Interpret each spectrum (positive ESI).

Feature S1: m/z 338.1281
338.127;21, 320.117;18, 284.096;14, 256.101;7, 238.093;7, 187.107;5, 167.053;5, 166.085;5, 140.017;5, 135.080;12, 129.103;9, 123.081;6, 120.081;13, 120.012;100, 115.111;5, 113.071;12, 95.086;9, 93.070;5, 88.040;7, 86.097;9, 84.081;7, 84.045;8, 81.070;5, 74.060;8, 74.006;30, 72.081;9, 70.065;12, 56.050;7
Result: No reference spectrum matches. Tentative formulas, best first: C13H24NO7S+ 0.46. Precursor loses H2O to 320.117, 3 H2O to 284.096. Fragments with one fitting formula: 120.081 C8H10N+, 113.071 C5H9N2O+, 95.086 C7H11+, 88.040 C3H6NO2+, 86.097 C5H12N+, 84.081 C5H10N+, 84.045 C4H6NO+, 74.060 C3H8NO+, 72.081 C4H10N+, 70.065 C4H8N+, 56.050 C3H6N+. Eluted at 3.4 min.

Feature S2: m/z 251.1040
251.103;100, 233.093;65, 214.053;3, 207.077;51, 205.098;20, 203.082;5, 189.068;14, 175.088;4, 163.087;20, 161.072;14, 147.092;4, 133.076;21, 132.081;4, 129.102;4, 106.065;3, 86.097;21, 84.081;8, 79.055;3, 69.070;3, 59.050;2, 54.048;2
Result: Composition C12H15N2O4+; not identified further. A better scan would help confirm this. (p = 0.92). Eluted at 3.4 min.
Assigned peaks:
- m/z 69.070 C5H9+
- m/z 79.055 C6H7+
- m/z 84.081 C5H10N+
- m/z 106.065 C7H8N+
- m/z 132.081 C9H10N+
- m/z 133.076 C8H9N2+
- m/z 147.092 C9H11N2+
- m/z 161.072 C9H9N2O+ loss of C3H6O3
- m/z 163.087 C9H11N2O+ loss of C3H4O3
- m/z 175.088 C10H11N2O+ loss of C2H4O3
- m/z 189.068 C10H9N2O2+ loss of C2H6O2
- m/z 203.082 C11H11N2O2+ loss of CH4O2
- m/z 205.098 C11H13N2O2+ loss of CH2O2
- m/z 207.077 C10H11N2O3+ loss of C2H4O
- m/z 233.093 C12H13N2O3+ loss of H2O
- m/z 251.103 C12H15N2O4+ precursor

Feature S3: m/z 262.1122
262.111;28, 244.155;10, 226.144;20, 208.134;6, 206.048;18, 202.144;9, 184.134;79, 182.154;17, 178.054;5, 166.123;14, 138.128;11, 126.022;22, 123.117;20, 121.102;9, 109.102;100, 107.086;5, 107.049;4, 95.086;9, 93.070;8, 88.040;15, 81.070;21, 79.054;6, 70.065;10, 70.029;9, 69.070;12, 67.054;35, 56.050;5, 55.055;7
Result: Tentative composition C11H20NO4S+. A better scan would help confirm this. (p = 0.57). Eluted at 3.7 min.
Assigned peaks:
- m/z 55.055 C4H7+
- m/z 56.050 C3H6N+
- m/z 67.054 C5H7+
- m/z 69.070 C5H9+
- m/z 70.029 C3H4NO+
- m/z 70.065 C4H8N+
- m/z 79.054 C6H7+
- m/z 81.070 C6H9+
- m/z 88.040 C3H6NO2+
- m/z 93.070 C7H9+
- m/z 95.086 C7H11+
- m/z 107.049 C7H7O+
- m/z 107.086 C8H11+
- m/z 109.102 C8H13+
- m/z 121.102 C9H13+
- m/z 123.117 C9H15+
- m/z 126.022 C2H8NO3S+
- m/z 138.128 C9H16N+
- m/z 166.123 C10H16NO+ loss of CH4O3S
- m/z 178.054 C6H12NO3S+ loss of C5H8O
- m/z 182.154 C11H20NO+ loss of SO3
- m/z 184.134 C10H18NO2+ loss of CH2O2S
- m/z 202.144 C10H20NO3+ loss of COS
- m/z 206.048 C7H12NO4S+ loss of C4H8
- m/z 262.111 C11H20NO4S+ precursor

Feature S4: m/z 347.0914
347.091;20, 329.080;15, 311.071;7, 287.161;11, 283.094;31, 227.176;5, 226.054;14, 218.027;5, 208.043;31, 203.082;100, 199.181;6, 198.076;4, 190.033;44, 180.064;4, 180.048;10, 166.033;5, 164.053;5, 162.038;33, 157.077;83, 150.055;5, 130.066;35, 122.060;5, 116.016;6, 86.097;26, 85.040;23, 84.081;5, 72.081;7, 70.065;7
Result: Tentative composition C13H19N2O7S+. A better scan would help confirm this. (p = 0.67). Eluted at 3.6 min.
Assigned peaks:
- m/z 70.065 C4H8N+
- m/z 72.081 C4H10N+
- m/z 84.081 C5H10N+
- m/z 85.040 C3H5N2O+
- m/z 86.097 C5H12N+
- m/z 116.016 C4H6NOS+
- m/z 122.060 C7H8NO+
- m/z 130.066 C9H8N+
- m/z 150.055 C8H8NO2+
- m/z 157.077 C10H9N2+
- m/z 162.038 C9H8NS+
- m/z 164.053 C9H10NS+
- m/z 166.033 C8H8NOS+
- m/z 180.048 C9H10NOS+
- m/z 180.064 C9H10NO3+
- m/z 190.033 C10H8NOS+
- m/z 198.076 C9H12NO4+
- m/z 203.082 C11H11N2O2+
- m/z 208.043 C10H10NO2S+
- m/z 218.027 C11H8NO2S+
- m/z 226.054 C10H12NO3S+
- m/z 283.094 C12H15N2O6+ loss of CH4OS
- m/z 311.071 C13H15N2O5S+ loss of 2 H2O
- m/z 329.080 C13H17N2O6S+ loss of H2O
- m/z 347.091 C13H19N2O7S+ precursor

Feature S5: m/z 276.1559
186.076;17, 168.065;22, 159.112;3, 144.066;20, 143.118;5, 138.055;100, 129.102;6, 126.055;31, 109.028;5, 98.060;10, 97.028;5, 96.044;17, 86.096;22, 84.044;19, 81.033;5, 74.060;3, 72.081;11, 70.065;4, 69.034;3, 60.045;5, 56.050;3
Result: Ion C11H22N3O5+, likely [M+H]+ of C11H21N3O5; structure open. A better scan would help confirm this. (p = 0.92). Eluted at 1.2 min.
Assigned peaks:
- m/z 60.045 C2H6NO+
- m/z 72.081 C4H10N+
- m/z 81.033 C5H5O+
- m/z 84.044 C4H6NO+
- m/z 86.096 C5H12N+
- m/z 96.044 C5H6NO+
- m/z 97.028 C5H5O2+
- m/z 98.060 C5H8NO+
- m/z 109.028 C6H5O2+
- m/z 126.055 C6H8NO2+
- m/z 129.102 C6H13N2O+
- m/z 138.055 C7H8NO2+
- m/z 143.118 C7H15N2O+
- m/z 144.066 C6H10NO3+
- m/z 168.065 C8H10NO3+
- m/z 186.076 C8H12NO4+ loss of C3H10N2O
Chance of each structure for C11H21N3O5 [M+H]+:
- Gly-Ile-Ser, CCC(C)C(NC(=O)CN)C(=O)NC(CO)C(=O)O 8%
- Gly-Val-Thr, CC(C)C(NC(=O)CN)C(=O)NC(C(=O)O)C(C)O 3%
- Gly-Leu-Ser, CC(C)CC(NC(=O)CN)C(=O)NC(CO)C(=O)O 3%
- something else 86%

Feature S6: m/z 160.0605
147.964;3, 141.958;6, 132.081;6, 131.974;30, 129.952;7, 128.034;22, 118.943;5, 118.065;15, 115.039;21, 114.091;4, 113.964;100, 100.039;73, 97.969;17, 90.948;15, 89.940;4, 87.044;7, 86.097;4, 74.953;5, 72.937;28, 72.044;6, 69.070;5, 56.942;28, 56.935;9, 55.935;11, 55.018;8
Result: Ion C6H10NO4+, likely [M+H]+ of C6H9NO4; structure open. Some main peaks are unassigned, so the spectrum may be mixed. Eluted at 2.6 min.

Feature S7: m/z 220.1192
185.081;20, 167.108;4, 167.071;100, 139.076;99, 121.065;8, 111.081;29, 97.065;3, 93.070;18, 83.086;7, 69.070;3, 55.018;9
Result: Ion C9H18NO5+, likely [M+NH4]+ of C9H14O5; structure open. A better scan would help confirm this. (p = 0.82). Eluted at 3.7 min.
Assigned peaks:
- m/z 55.018 C3H3O+
- m/z 83.086 C6H11+
- m/z 93.070 C7H9+
- m/z 111.081 C7H11O+
- m/z 121.065 C8H9O+ loss of CH9NO4
- m/z 139.076 C8H11O2+ loss of CH7NO3
- m/z 167.071 C9H11O3+ loss of 2 H2O + NH3
- m/z 185.081 C9H13O4+ loss of H2O + NH3

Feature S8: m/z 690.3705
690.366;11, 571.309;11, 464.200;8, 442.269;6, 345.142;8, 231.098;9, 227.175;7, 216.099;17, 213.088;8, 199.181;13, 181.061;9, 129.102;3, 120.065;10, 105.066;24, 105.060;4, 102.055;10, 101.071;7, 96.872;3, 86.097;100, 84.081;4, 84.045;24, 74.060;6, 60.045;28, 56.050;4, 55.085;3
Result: Ion C29H52N7O12+, likely [M+H]+ of C29H51N7O12; structure open. A better scan would help confirm this. (p = 0.88). Eluted at 3.3 min.
Assigned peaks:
- m/z 56.050 C3H6N+
- m/z 60.045 C2H6NO+
- m/z 74.060 C3H8NO+
- m/z 84.045 C4H6NO+
- m/z 84.081 C5H10N+
- m/z 86.097 C5H12N+
- m/z 101.071 C4H9N2O+
- m/z 102.055 C4H8NO2+
- m/z 105.066 C3H9N2O2+
- m/z 120.065 C4H10NO3+
- m/z 181.061 C8H9N2O3+
- m/z 199.181 C11H23N2O+
- m/z 227.175 C12H23N2O2+
- m/z 571.309 C25H43N6O9+
- m/z 690.366 C29H52N7O12+ precursor

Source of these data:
Source: Mus musculus
Instrument: Q Exactive
Study: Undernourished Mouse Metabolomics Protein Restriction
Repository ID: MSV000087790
